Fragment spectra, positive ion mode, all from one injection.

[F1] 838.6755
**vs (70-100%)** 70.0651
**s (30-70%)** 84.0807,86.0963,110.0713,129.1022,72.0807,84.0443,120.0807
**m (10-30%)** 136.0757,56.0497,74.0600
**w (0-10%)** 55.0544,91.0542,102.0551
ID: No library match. Formula: undetermined. Low-mass fragments fit 136.0757 C8H10NO+, 110.0713 C5H8N3+, 102.0551 C4H8NO2+, 91.0542 C7H7+, 86.0963 C5H12N+, 84.0807 C5H10N+, 84.0443 C4H6NO+, 74.0600 C3H8NO+, 72.0807 C4H10N+, 70.0651 C4H8N+, 56.0497 C3H6N+, 55.0544 C4H7+. Commonly read as 136.0757 (tyrosine immonium), 110.0713 (histidine immonium), 86.0963 (leucine or isoleucine immonium), though other structures fit. RT 335 s.

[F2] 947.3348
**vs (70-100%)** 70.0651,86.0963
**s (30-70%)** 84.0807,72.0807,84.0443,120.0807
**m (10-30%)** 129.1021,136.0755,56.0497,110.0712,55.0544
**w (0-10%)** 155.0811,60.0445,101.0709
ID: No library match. Formula: undetermined. Low-mass fragments fit 136.0755 C8H10NO+, 110.0712 C5H8N3+, 101.0709 C4H9N2O+, 86.0963 C5H12N+, 84.0807 C5H10N+, 84.0443 C4H6NO+, 72.0807 C4H10N+, 70.0651 C4H8N+, 60.0445 C2H6NO+, 56.0497 C3H6N+, 55.0544 C4H7+. Commonly read as 136.0755 (tyrosine immonium), 86.0963 (leucine or isoleucine immonium), 84.0807 (lysine or pipecolate immonium), though other structures fit. RT 335 s.

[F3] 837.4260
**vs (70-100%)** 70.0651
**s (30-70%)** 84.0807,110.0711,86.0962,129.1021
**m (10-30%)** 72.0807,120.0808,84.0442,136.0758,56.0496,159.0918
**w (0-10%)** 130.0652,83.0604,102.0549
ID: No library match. Formula: undetermined. Low-mass fragments fit 159.0918 C10H11N2+, 136.0758 C8H10NO+, 130.0652 C9H8N+, 110.0711 C5H8N3+, 102.0549 C4H8NO2+, 86.0962 C5H12N+, 84.0807 C5H10N+, 84.0442 C4H6NO+, 83.0604 C4H7N2+, 72.0807 C4H10N+, 70.0651 C4H8N+, 56.0496 C3H6N+. Commonly read as 136.0758 (tyrosine immonium), 110.0711 (histidine immonium), 86.0962 (leucine or isoleucine immonium), though other structures fit. RT 353 s.

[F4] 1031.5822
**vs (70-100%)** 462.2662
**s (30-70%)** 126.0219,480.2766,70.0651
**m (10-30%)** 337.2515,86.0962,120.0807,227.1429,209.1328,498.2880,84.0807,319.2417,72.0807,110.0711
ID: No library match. Formula: undetermined. Low-mass fragments fit 110.0711 C5H8N3+, 86.0962 C5H12N+, 84.0807 C5H10N+, 72.0807 C4H10N+, 70.0651 C4H8N+. Commonly read as 86.0962 (leucine or isoleucine immonium), 84.0807 (lysine or pipecolate immonium), 70.0651 (proline immonium), though other structures fit. RT 345 s.

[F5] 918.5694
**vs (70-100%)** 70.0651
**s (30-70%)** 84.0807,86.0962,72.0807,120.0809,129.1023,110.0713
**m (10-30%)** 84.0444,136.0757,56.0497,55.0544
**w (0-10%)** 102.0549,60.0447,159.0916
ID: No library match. Formula: undetermined. Low-mass fragments fit 159.0916 C10H11N2+, 136.0757 C8H10NO+, 110.0713 C5H8N3+, 102.0549 C4H8NO2+, 86.0962 C5H12N+, 84.0807 C5H10N+, 84.0444 C4H6NO+, 72.0807 C4H10N+, 70.0651 C4H8N+, 60.0447 C2H6NO+, 56.0497 C3H6N+, 55.0544 C4H7+. Commonly read as 136.0757 (tyrosine immonium), 110.0713 (histidine immonium), 86.0962 (leucine or isoleucine immonium), though other structures fit. RT 341 s.

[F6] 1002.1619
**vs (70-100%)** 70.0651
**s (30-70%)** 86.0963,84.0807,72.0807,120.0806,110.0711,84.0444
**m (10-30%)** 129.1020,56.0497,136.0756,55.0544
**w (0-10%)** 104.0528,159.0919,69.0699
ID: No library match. Formula: undetermined. Low-mass fragments fit 159.0919 C10H11N2+, 136.0756 C8H10NO+, 110.0711 C5H8N3+, 86.0963 C5H12N+, 84.0807 C5H10N+, 84.0444 C4H6NO+, 72.0807 C4H10N+, 70.0651 C4H8N+, 69.0699 C5H9+, 56.0497 C3H6N+, 55.0544 C4H7+. Commonly read as 136.0756 (tyrosine immonium), 110.0711 (histidine immonium), 86.0963 (leucine or isoleucine immonium), though other structures fit. RT 332 s.

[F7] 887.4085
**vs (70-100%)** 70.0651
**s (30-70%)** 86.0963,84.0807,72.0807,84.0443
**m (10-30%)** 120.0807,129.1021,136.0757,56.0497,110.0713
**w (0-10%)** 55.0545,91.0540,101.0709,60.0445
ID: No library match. Formula: undetermined. Low-mass fragments fit 136.0757 C8H10NO+, 110.0713 C5H8N3+, 101.0709 C4H9N2O+, 91.0540 C7H7+, 86.0963 C5H12N+, 84.0807 C5H10N+, 84.0443 C4H6NO+, 72.0807 C4H10N+, 70.0651 C4H8N+, 60.0445 C2H6NO+, 56.0497 C3H6N+, 55.0545 C4H7+. Commonly read as 136.0757 (tyrosine immonium), 86.0963 (leucine or isoleucine immonium), 84.0807 (lysine or pipecolate immonium), though other structures fit. RT 335 s.

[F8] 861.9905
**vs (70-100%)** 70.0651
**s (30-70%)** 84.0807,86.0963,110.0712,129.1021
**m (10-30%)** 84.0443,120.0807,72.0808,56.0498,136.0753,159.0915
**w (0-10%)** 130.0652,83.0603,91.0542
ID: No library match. Formula: undetermined. Low-mass fragments fit 159.0915 C10H11N2+, 136.0753 C8H10NO+, 130.0652 C9H8N+, 110.0712 C5H8N3+, 91.0542 C7H7+, 86.0963 C5H12N+, 84.0807 C5H10N+, 84.0443 C4H6NO+, 83.0603 C4H7N2+, 72.0808 C4H10N+, 70.0651 C4H8N+, 56.0498 C3H6N+. Commonly read as 110.0712 (histidine immonium), 86.0963 (leucine or isoleucine immonium), 84.0807 (lysine or pipecolate immonium), though other structures fit. RT 344 s.

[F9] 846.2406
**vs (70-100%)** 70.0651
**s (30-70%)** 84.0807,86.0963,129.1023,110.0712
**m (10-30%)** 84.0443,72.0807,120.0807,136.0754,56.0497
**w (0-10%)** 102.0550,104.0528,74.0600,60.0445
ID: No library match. Formula: undetermined. Low-mass fragments fit 136.0754 C8H10NO+, 110.0712 C5H8N3+, 102.0550 C4H8NO2+, 86.0963 C5H12N+, 84.0807 C5H10N+, 84.0443 C4H6NO+, 74.0600 C3H8NO+, 72.0807 C4H10N+, 70.0651 C4H8N+, 60.0445 C2H6NO+, 56.0497 C3H6N+. Commonly read as 110.0712 (histidine immonium), 86.0963 (leucine or isoleucine immonium), 84.0807 (lysine or pipecolate immonium), though other structures fit. RT 340 s.

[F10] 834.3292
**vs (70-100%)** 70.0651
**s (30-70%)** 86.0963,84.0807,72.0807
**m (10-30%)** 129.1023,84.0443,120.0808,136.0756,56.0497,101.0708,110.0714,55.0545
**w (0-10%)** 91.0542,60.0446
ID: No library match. Formula: undetermined. Low-mass fragments fit 136.0756 C8H10NO+, 110.0714 C5H8N3+, 101.0708 C4H9N2O+, 91.0542 C7H7+, 86.0963 C5H12N+, 84.0807 C5H10N+, 84.0443 C4H6NO+, 72.0807 C4H10N+, 70.0651 C4H8N+, 60.0446 C2H6NO+, 56.0497 C3H6N+, 55.0545 C4H7+. Commonly read as 136.0756 (tyrosine immonium), 84.0807 (lysine or pipecolate immonium), 84.0443 (glutamate or glutamine fragment), though other structures fit. RT 342 s.

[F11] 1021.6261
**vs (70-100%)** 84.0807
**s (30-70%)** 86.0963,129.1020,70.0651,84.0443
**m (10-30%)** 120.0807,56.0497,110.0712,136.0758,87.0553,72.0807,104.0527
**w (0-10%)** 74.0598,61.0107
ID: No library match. Formula: undetermined. Low-mass fragments fit 136.0758 C8H10NO+, 110.0712 C5H8N3+, 87.0553 C3H7N2O+, 86.0963 C5H12N+, 84.0807 C5H10N+, 84.0443 C4H6NO+, 74.0598 C3H8NO+, 72.0807 C4H10N+, 70.0651 C4H8N+, 56.0497 C3H6N+. Commonly read as 86.0963 (leucine or isoleucine immonium), 84.0807 (lysine or pipecolate immonium), 84.0443 (glutamate or glutamine fragment), though other structures fit. RT 357 s.

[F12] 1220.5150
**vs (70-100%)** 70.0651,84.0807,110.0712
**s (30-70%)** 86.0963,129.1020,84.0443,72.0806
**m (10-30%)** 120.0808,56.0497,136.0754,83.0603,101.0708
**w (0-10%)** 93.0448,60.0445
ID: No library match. Formula: undetermined. Low-mass fragments fit 136.0754 C8H10NO+, 110.0712 C5H8N3+, 101.0708 C4H9N2O+, 93.0448 C5H5N2+, 86.0963 C5H12N+, 84.0807 C5H10N+, 84.0443 C4H6NO+, 83.0603 C4H7N2+, 72.0806 C4H10N+, 70.0651 C4H8N+, 60.0445 C2H6NO+, 56.0497 C3H6N+. Commonly read as 110.0712 (histidine immonium), 86.0963 (leucine or isoleucine immonium), 84.0807 (lysine or pipecolate immonium), though other structures fit. RT 338 s.

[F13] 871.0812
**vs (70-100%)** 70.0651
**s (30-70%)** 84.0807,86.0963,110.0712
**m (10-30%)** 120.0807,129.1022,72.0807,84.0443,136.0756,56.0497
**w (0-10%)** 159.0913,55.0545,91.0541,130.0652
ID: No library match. Formula: undetermined. Low-mass fragments fit 159.0913 C10H11N2+, 136.0756 C8H10NO+, 130.0652 C9H8N+, 110.0712 C5H8N3+, 91.0541 C7H7+, 86.0963 C5H12N+, 84.0807 C5H10N+, 84.0443 C4H6NO+, 72.0807 C4H10N+, 70.0651 C4H8N+, 56.0497 C3H6N+, 55.0545 C4H7+. Commonly read as 136.0756 (tyrosine immonium), 110.0712 (histidine immonium), 86.0963 (leucine or isoleucine immonium), though other structures fit. RT 368 s.

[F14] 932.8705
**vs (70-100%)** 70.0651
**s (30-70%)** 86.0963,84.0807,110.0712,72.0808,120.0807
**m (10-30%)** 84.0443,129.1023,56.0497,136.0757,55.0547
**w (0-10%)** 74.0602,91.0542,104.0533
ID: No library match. Formula: undetermined. Low-mass fragments fit 136.0757 C8H10NO+, 110.0712 C5H8N3+, 91.0542 C7H7+, 86.0963 C5H12N+, 84.0807 C5H10N+, 84.0443 C4H6NO+, 74.0602 C3H8NO+, 72.0808 C4H10N+, 70.0651 C4H8N+, 56.0497 C3H6N+, 55.0547 C4H7+. Commonly read as 136.0757 (tyrosine immonium), 110.0712 (histidine immonium), 86.0963 (leucine or isoleucine immonium), though other structures fit. RT 340 s.

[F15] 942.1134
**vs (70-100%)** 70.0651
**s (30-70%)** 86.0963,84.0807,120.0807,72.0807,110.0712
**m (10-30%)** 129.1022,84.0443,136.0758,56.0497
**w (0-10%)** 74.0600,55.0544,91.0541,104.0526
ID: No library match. Formula: undetermined. Low-mass fragments fit 136.0758 C8H10NO+, 110.0712 C5H8N3+, 91.0541 C7H7+, 86.0963 C5H12N+, 84.0807 C5H10N+, 84.0443 C4H6NO+, 74.0600 C3H8NO+, 72.0807 C4H10N+, 70.0651 C4H8N+, 56.0497 C3H6N+, 55.0544 C4H7+. Commonly read as 136.0758 (tyrosine immonium), 110.0712 (histidine immonium), 86.0963 (leucine or isoleucine immonium), though other structures fit. RT 337 s.

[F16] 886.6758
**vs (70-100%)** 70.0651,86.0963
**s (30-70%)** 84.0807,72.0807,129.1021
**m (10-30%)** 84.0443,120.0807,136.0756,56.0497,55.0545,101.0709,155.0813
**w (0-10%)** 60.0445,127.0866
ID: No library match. Formula: undetermined. Low-mass fragments fit 155.0813 C7H11N2O2+, 136.0756 C8H10NO+, 127.0866 C6H11N2O+, 101.0709 C4H9N2O+, 86.0963 C5H12N+, 84.0807 C5H10N+, 84.0443 C4H6NO+, 72.0807 C4H10N+, 70.0651 C4H8N+, 60.0445 C2H6NO+, 56.0497 C3H6N+, 55.0545 C4H7+. Commonly read as 136.0756 (tyrosine immonium), 86.0963 (leucine or isoleucine immonium), 84.0807 (lysine or pipecolate immonium), though other structures fit. RT 333 s.

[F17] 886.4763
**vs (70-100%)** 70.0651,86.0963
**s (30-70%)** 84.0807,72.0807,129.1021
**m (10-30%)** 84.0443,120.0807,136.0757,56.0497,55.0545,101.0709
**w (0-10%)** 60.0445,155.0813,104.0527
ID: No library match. Formula: undetermined. Low-mass fragments fit 155.0813 C7H11N2O2+, 136.0757 C8H10NO+, 101.0709 C4H9N2O+, 86.0963 C5H12N+, 84.0807 C5H10N+, 84.0443 C4H6NO+, 72.0807 C4H10N+, 70.0651 C4H8N+, 60.0445 C2H6NO+, 56.0497 C3H6N+, 55.0545 C4H7+. Commonly read as 136.0757 (tyrosine immonium), 86.0963 (leucine or isoleucine immonium), 84.0807 (lysine or pipecolate immonium), though other structures fit. RT 333 s.

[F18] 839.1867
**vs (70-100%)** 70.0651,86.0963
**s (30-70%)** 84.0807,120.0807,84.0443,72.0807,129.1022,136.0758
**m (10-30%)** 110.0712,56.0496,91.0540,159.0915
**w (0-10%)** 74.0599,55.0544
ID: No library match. Formula: undetermined. Low-mass fragments fit 159.0915 C10H11N2+, 136.0758 C8H10NO+, 110.0712 C5H8N3+, 91.0540 C7H7+, 86.0963 C5H12N+, 84.0807 C5H10N+, 84.0443 C4H6NO+, 74.0599 C3H8NO+, 72.0807 C4H10N+, 70.0651 C4H8N+, 56.0496 C3H6N+, 55.0544 C4H7+. Commonly read as 136.0758 (tyrosine immonium), 110.0712 (histidine immonium), 86.0963 (leucine or isoleucine immonium), though other structures fit. RT 334 s.

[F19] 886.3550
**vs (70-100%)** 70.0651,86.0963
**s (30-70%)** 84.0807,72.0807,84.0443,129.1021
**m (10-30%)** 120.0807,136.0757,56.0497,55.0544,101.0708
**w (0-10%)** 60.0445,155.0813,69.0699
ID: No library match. Formula: undetermined. Low-mass fragments fit 155.0813 C7H11N2O2+, 136.0757 C8H10NO+, 101.0708 C4H9N2O+, 86.0963 C5H12N+, 84.0807 C5H10N+, 84.0443 C4H6NO+, 72.0807 C4H10N+, 70.0651 C4H8N+, 69.0699 C5H9+, 60.0445 C2H6NO+, 56.0497 C3H6N+, 55.0544 C4H7+. Commonly read as 136.0757 (tyrosine immonium), 86.0963 (leucine or isoleucine immonium), 84.0807 (lysine or pipecolate immonium), though other structures fit. RT 334 s.

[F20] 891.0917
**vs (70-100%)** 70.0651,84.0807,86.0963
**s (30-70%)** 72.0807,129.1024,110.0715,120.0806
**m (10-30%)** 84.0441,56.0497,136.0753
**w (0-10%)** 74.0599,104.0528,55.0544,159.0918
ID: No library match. Formula: undetermined. Low-mass fragments fit 159.0918 C10H11N2+, 136.0753 C8H10NO+, 110.0715 C5H8N3+, 86.0963 C5H12N+, 84.0807 C5H10N+, 84.0441 C4H6NO+, 74.0599 C3H8NO+, 72.0807 C4H10N+, 70.0651 C4H8N+, 56.0497 C3H6N+, 55.0544 C4H7+. Commonly read as 110.0715 (histidine immonium), 86.0963 (leucine or isoleucine immonium), 84.0807 (lysine or pipecolate immonium), though other structures fit. RT 348 s.

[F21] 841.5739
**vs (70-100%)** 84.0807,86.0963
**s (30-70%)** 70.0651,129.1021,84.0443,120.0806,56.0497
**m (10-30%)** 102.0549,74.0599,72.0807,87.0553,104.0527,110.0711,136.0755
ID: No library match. Formula: undetermined. Low-mass fragments fit 136.0755 C8H10NO+, 110.0711 C5H8N3+, 102.0549 C4H8NO2+, 87.0553 C3H7N2O+, 86.0963 C5H12N+, 84.0807 C5H10N+, 84.0443 C4H6NO+, 74.0599 C3H8NO+, 72.0807 C4H10N+, 70.0651 C4H8N+, 56.0497 C3H6N+. Commonly read as 86.0963 (leucine or isoleucine immonium), 84.0807 (lysine or pipecolate immonium), 84.0443 (glutamate or glutamine fragment), though other structures fit. RT 364 s.

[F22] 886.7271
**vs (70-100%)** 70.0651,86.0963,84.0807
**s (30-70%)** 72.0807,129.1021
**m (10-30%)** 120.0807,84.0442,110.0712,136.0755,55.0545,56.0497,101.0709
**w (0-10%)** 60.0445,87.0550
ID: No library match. Formula: undetermined. Low-mass fragments fit 136.0755 C8H10NO+, 110.0712 C5H8N3+, 101.0709 C4H9N2O+, 87.0550 C3H7N2O+, 86.0963 C5H12N+, 84.0807 C5H10N+, 84.0442 C4H6NO+, 72.0807 C4H10N+, 70.0651 C4H8N+, 60.0445 C2H6NO+, 56.0497 C3H6N+, 55.0545 C4H7+. Commonly read as 136.0755 (tyrosine immonium), 110.0712 (histidine immonium), 86.0963 (leucine or isoleucine immonium), though other structures fit. RT 349 s.

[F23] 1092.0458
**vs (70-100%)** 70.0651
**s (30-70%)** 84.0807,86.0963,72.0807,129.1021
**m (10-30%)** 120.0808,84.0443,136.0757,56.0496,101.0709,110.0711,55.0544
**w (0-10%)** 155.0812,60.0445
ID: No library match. Formula: undetermined. Low-mass fragments fit 155.0812 C7H11N2O2+, 136.0757 C8H10NO+, 110.0711 C5H8N3+, 101.0709 C4H9N2O+, 86.0963 C5H12N+, 84.0807 C5H10N+, 84.0443 C4H6NO+, 72.0807 C4H10N+, 70.0651 C4H8N+, 60.0445 C2H6NO+, 56.0496 C3H6N+, 55.0544 C4H7+. Commonly read as 136.0757 (tyrosine immonium), 86.0963 (leucine or isoleucine immonium), 84.0807 (lysine or pipecolate immonium), though other structures fit. RT 335 s.

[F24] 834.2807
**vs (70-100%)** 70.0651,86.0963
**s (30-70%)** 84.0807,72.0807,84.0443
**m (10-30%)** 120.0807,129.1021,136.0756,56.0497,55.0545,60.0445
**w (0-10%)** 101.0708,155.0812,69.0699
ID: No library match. Formula: undetermined. Low-mass fragments fit 155.0812 C7H11N2O2+, 136.0756 C8H10NO+, 101.0708 C4H9N2O+, 86.0963 C5H12N+, 84.0807 C5H10N+, 84.0443 C4H6NO+, 72.0807 C4H10N+, 70.0651 C4H8N+, 69.0699 C5H9+, 60.0445 C2H6NO+, 56.0497 C3H6N+, 55.0545 C4H7+. Commonly read as 136.0756 (tyrosine immonium), 86.0963 (leucine or isoleucine immonium), 84.0807 (lysine or pipecolate immonium), though other structures fit. RT 333 s.

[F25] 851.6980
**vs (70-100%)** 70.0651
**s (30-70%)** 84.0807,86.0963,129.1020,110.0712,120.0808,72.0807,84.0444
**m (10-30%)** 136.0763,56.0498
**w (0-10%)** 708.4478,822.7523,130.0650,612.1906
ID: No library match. Formula: undetermined. Low-mass fragments fit 136.0763 C8H10NO+, 130.0650 C9H8N+, 110.0712 C5H8N3+, 86.0963 C5H12N+, 84.0807 C5H10N+, 84.0444 C4H6NO+, 72.0807 C4H10N+, 70.0651 C4H8N+, 56.0498 C3H6N+. Commonly read as 136.0763 (tyrosine immonium), 110.0712 (histidine immonium), 86.0963 (leucine or isoleucine immonium), though other structures fit. RT 353 s.

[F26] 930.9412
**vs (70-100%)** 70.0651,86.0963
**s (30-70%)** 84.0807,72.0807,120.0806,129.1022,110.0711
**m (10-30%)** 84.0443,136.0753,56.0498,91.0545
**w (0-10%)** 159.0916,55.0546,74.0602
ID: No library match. Formula: undetermined. Low-mass fragments fit 159.0916 C10H11N2+, 110.0711 C5H8N3+, 91.0545 C7H7+, 86.0963 C5H12N+, 84.0807 C5H10N+, 84.0443 C4H6NO+, 74.0602 C3H8NO+, 72.0807 C4H10N+, 70.0651 C4H8N+, 56.0498 C3H6N+, 55.0546 C4H7+. Commonly read as 110.0711 (histidine immonium), 86.0963 (leucine or isoleucine immonium), 84.0807 (lysine or pipecolate immonium), though other structures fit. RT 339 s.

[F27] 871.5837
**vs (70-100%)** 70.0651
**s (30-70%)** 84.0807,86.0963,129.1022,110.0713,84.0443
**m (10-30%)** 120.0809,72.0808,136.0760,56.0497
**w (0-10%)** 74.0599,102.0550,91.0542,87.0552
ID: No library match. Formula: undetermined. Low-mass fragments fit 136.0760 C8H10NO+, 110.0713 C5H8N3+, 102.0550 C4H8NO2+, 91.0542 C7H7+, 87.0552 C3H7N2O+, 86.0963 C5H12N+, 84.0807 C5H10N+, 84.0443 C4H6NO+, 74.0599 C3H8NO+, 72.0808 C4H10N+, 70.0651 C4H8N+, 56.0497 C3H6N+. Commonly read as 136.0760 (tyrosine immonium), 110.0713 (histidine immonium), 86.0963 (leucine or isoleucine immonium), though other structures fit. RT 344 s.

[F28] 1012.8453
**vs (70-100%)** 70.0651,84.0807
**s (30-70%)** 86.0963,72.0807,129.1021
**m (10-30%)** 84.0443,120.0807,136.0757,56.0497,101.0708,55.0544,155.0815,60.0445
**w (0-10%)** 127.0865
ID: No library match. Formula: undetermined. Low-mass fragments fit 155.0815 C7H11N2O2+, 136.0757 C8H10NO+, 127.0865 C6H11N2O+, 101.0708 C4H9N2O+, 86.0963 C5H12N+, 84.0807 C5H10N+, 84.0443 C4H6NO+, 72.0807 C4H10N+, 70.0651 C4H8N+, 60.0445 C2H6NO+, 56.0497 C3H6N+, 55.0544 C4H7+. Commonly read as 136.0757 (tyrosine immonium), 86.0963 (leucine or isoleucine immonium), 84.0807 (lysine or pipecolate immonium), though other structures fit. RT 333 s.

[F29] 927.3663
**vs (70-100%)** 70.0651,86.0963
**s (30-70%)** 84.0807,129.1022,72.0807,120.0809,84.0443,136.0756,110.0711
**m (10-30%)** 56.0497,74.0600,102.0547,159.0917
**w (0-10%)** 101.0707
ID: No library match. Formula: undetermined. Low-mass fragments fit 159.0917 C10H11N2+, 136.0756 C8H10NO+, 110.0711 C5H8N3+, 102.0547 C4H8NO2+, 101.0707 C4H9N2O+, 86.0963 C5H12N+, 84.0807 C5H10N+, 84.0443 C4H6NO+, 74.0600 C3H8NO+, 72.0807 C4H10N+, 70.0651 C4H8N+, 56.0497 C3H6N+. Commonly read as 136.0756 (tyrosine immonium), 110.0711 (histidine immonium), 86.0963 (leucine or isoleucine immonium), though other structures fit. RT 343 s.

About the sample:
Organism: Mus musculus
Mass spectrometer: Q Exactive
Preparation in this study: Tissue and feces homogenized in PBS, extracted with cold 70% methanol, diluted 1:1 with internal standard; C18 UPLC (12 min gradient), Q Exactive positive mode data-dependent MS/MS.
Extract: 70% methanol
Material: liver
Project: BAAT knockout mouse metabolome
Accession: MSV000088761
